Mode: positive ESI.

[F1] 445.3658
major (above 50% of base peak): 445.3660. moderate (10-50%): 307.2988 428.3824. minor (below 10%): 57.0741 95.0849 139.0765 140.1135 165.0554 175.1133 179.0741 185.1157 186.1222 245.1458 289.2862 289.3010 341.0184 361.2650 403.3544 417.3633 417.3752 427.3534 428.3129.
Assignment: Composition C29H49O3+; not identified further. This scan alone may not settle the call. Eluted at 328 s.

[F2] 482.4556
major (above 50% of base peak): 264.2682 [C18H34N+] 464.4467 [C30H58NO2+]. moderate (10-50%): 282.2763 446.4446. minor (below 10%): 88.1143 89.0674 252.2722 434.4378 [C29H56NO+] 465.3689 465.4240 465.4666.
Assignment: Tentatively the lipid Cer 30:1;O2 (C30H59NO3, [M+H]+). This scan alone may not settle the call. Eluted at 328 s.

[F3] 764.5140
major (above 50% of base peak): 764.5165 [C41H76NNaO8P+ precursor]. moderate (10-50%): 575.5023 752.5250. minor (below 10%): 143.1560 184.0721 547.4825 569.4568 579.5278 579.5551 581.4597 593.4583 622.4550 [C34H66NNaO5P+] 623.5012 [C39H68NaO4+] 693.4474 [C37H67NaO8P+] 705.4255 705.4446 [C38H67NaO8P+] 705.4725 717.4401 730.5312 747.4874 747.5223 753.5103.
Assignment: Best ion formula, uncertain: C41H76NNaO8P+. This scan alone may not settle the call. Eluted at 331 s.

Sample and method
Run type: pooled QC
Method: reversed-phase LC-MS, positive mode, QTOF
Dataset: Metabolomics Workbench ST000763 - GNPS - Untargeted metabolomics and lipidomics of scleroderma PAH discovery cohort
